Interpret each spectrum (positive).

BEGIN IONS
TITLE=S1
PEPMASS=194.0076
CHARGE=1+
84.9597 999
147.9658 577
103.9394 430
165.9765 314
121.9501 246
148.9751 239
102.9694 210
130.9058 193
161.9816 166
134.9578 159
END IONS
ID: Likely inorganic or metal-containing ion. RT 14.9 min.

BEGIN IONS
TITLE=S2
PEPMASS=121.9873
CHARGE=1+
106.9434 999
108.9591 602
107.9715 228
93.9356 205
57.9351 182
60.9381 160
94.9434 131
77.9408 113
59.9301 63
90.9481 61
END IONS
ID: Likely inorganic or metal-containing ion. RT 14.9 min.

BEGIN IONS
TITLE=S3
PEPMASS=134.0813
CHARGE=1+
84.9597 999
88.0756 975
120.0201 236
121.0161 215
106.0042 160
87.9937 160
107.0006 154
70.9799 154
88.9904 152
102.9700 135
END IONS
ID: Ion C5H12NO3+, likely [M+H]+ of C5H11NO3; structure open. Much of the strong signal is not assigned to this ion. RT 15.0 min.

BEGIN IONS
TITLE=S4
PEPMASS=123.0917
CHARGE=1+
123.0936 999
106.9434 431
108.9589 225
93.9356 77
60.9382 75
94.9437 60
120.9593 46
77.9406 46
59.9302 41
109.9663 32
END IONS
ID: Unknown. RT 15.0 min.

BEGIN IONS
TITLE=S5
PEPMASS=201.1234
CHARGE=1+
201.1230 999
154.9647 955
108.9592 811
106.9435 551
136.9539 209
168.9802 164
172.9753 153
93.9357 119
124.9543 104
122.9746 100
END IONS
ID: Likely inorganic or metal-containing ion. RT 15.0 min.

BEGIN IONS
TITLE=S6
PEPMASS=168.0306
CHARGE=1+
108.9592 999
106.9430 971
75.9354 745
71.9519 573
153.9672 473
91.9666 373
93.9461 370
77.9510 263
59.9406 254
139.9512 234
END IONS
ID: Likely inorganic or metal-containing ion. RT 15.0 min.

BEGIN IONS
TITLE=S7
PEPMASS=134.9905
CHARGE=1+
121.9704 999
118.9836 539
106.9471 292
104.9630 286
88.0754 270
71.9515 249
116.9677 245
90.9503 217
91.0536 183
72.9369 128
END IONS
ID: Likely inorganic or metal-containing ion. RT 15.0 min.

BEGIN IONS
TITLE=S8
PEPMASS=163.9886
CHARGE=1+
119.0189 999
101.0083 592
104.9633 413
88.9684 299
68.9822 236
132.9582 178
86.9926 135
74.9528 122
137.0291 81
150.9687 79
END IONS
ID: Likely inorganic or metal-containing ion. RT 15.0 min.

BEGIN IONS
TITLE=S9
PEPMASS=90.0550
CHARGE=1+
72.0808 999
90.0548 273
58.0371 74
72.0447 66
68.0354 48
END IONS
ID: Ion formula probably C3H8NO2+. Much of the strong signal is not assigned to this ion. RT 15.0 min.

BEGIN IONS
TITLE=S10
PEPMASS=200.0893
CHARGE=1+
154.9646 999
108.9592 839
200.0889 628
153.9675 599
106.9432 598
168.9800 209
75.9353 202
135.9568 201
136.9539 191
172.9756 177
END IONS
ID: Likely inorganic or metal-containing ion. RT 15.0 min.

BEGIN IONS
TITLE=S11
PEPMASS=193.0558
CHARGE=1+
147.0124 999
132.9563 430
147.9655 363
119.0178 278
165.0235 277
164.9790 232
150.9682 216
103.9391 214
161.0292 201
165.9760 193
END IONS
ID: Losses from the precursor: C2H4 to 165.0235, CH4O to 161.0292. RT 15.0 min.

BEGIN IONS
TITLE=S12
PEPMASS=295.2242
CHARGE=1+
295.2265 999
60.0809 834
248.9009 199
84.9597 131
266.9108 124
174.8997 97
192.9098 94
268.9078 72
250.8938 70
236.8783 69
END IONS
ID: Unassigned. RT 15.0 min.

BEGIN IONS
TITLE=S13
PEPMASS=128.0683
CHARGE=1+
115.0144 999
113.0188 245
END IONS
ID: Composition C4H11NNaO2+; not identified further. This ion alone may not settle the call. Much of the strong signal is not assigned to this ion. RT 15.0 min.

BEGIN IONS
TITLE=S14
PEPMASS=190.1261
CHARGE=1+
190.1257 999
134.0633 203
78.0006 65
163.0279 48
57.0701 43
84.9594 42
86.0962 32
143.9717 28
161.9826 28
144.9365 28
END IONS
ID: Ion formula probably C9H20NOS+. RT 15.0 min.
Annotated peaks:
57.0701 = C4H9+ loss of C5H11NOS
78.0006 = CH4NOS+ loss of C8H16
86.0962 = C5H12N+ loss of C4H8OS
134.0633 = C5H12NOS+ loss of C4H8
190.1257 = precursor

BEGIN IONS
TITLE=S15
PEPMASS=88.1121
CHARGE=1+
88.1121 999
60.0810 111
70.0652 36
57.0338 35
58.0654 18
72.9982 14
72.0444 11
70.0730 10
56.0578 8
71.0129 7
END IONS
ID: Ion C5H14N+, likely [M+H]+ of C5H13N; structure open. RT 15.0 min.
Annotated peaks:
58.0654 = C3H8N+ loss of C2H6
60.0810 = C3H10N+ loss of C2H4
88.1121 = precursor
Candidates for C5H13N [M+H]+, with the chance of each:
N-ethylpropan-1-amine, CCCNCC: 0.19
N,N-Diethylmethylamine, CCN(C)CC: 0.10
N-ethylpropan-2-amine, CCNC(C)C: 0.04
Isoamylamine, CC(C)CCN: 0.04
Pentylamine, CCCCCN: 0.04
other: 0.59

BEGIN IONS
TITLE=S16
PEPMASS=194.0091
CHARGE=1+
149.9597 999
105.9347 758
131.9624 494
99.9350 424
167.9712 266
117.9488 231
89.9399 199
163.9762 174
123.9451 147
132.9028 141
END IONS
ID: Likely inorganic or metal-containing ion. RT 15.0 min.

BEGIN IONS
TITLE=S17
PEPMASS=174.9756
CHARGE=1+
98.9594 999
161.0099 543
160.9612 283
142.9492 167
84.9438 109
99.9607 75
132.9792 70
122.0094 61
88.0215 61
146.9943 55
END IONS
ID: Likely inorganic or metal-containing ion. RT 15.0 min.

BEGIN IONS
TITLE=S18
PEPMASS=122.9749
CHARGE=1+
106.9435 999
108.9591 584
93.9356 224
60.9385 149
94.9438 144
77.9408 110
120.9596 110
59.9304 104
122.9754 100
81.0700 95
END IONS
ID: Likely inorganic or metal-containing ion. RT 15.0 min.

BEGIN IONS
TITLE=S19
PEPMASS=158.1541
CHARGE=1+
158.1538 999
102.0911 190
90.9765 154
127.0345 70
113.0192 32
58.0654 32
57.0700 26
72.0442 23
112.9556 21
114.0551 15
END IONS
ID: Ion formula probably C9H20NO+. RT 15.0 min.

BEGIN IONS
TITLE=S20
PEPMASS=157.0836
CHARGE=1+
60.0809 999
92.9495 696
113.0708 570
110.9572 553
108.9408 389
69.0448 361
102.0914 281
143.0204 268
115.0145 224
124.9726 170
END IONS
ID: Unknown. RT 15.0 min.

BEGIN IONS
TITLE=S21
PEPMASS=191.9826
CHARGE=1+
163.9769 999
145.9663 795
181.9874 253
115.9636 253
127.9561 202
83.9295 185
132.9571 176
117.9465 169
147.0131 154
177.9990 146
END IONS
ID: Likely inorganic or metal-containing ion. RT 15.0 min.

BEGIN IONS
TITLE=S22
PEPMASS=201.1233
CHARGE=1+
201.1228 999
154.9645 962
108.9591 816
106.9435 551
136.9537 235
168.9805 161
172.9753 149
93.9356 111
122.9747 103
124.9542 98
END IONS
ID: Likely inorganic or metal-containing ion. RT 15.0 min.

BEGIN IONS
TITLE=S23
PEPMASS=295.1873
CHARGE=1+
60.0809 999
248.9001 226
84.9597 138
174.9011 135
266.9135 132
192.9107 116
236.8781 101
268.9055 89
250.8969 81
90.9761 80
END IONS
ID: Ion formula probably C12H27N2O6+. This spectrum alone may not be enough to confirm it. RT 15.1 min.
Annotated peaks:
60.0809 = C3H10N+
Candidates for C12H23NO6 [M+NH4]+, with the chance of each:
CCC(C)OC1OC(CO)C(O)C(O)C1NC(C)=O: 0.05
CCCCOC1OC(CO)C(O)C(O)C1NC(C)=O: 0.05
tert-Butyl 2-acetamido-2-deoxy-b-glucopyranoside, CC(=O)NC1C(OC(C)(C)C)OC(CO)C(O)C1O: 0.05
other: 0.85

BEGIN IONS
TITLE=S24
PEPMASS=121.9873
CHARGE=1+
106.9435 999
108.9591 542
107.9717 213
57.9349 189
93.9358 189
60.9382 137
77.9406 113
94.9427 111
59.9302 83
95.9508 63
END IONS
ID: Likely inorganic or metal-containing ion. RT 15.1 min.

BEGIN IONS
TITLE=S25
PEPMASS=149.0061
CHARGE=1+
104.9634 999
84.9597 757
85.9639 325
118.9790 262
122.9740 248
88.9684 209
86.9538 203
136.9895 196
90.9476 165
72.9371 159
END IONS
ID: Likely inorganic or metal-containing ion. RT 15.1 min.

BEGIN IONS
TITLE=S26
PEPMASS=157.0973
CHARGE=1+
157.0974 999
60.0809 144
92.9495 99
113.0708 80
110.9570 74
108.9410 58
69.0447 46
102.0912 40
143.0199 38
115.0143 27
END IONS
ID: Ion formula probably C7H13N2O2+. RT 15.1 min.

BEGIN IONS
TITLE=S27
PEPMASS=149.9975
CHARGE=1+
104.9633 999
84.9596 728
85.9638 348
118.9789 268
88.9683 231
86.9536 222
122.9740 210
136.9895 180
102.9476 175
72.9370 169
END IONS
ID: Likely inorganic or metal-containing ion. RT 15.1 min.

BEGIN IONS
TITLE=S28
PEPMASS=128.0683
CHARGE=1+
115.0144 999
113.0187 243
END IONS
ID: Composition C4H11NNaO2+; not identified further. This ion alone may not settle the call. Much of the strong signal is not assigned to this ion. RT 15.1 min.

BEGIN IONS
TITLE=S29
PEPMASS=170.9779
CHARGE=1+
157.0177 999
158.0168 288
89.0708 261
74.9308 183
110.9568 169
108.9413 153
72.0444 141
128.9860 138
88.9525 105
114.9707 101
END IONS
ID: Losses from the precursor: C2H4O2 to 110.9568. RT 15.1 min.

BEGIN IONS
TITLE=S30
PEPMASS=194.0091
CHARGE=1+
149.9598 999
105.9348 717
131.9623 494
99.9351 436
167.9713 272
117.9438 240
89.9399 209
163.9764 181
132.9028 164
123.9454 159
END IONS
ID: Likely inorganic or metal-containing ion. RT 15.1 min.

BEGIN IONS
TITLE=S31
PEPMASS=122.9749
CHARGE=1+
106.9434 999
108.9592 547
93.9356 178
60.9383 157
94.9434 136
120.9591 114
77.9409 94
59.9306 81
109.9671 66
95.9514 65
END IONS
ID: Likely inorganic or metal-containing ion. RT 15.1 min.

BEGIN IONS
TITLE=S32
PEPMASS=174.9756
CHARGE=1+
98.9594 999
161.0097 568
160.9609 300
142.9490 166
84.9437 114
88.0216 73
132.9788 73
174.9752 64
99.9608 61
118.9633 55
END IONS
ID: Likely inorganic or metal-containing ion. RT 15.1 min.

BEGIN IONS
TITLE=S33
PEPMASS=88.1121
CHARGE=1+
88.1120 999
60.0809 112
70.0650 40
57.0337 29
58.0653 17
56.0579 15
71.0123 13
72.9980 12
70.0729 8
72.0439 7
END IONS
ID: Ion C5H14N+, likely [M+H]+ of C5H13N; structure open. RT 15.1 min.
Annotated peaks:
58.0653 = C3H8N+ loss of C2H6
60.0809 = C3H10N+ loss of C2H4
88.1120 = precursor
Candidates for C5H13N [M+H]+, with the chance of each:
N-ethylpropan-1-amine, CCCNCC: 0.19
N,N-Diethylmethylamine, CCN(C)CC: 0.10
N-ethylpropan-2-amine, CCNC(C)C: 0.04
Isoamylamine, CC(C)CCN: 0.04
Pentylamine, CCCCCN: 0.04
other: 0.59

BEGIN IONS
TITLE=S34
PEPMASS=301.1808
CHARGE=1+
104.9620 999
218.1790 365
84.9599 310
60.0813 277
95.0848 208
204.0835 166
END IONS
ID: Ion C14H30NaO3S+, likely [M+Na]+ of C14H30O3S; structure open. This scan alone may not settle the call. RT 15.1 min.
Annotated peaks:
95.0848 = C7H11+
104.9620 = H2NaO3S+ loss of C14H28

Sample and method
Source given for the study: Mus musculus
Mass spectrometer: Q Exactive HF
Dataset: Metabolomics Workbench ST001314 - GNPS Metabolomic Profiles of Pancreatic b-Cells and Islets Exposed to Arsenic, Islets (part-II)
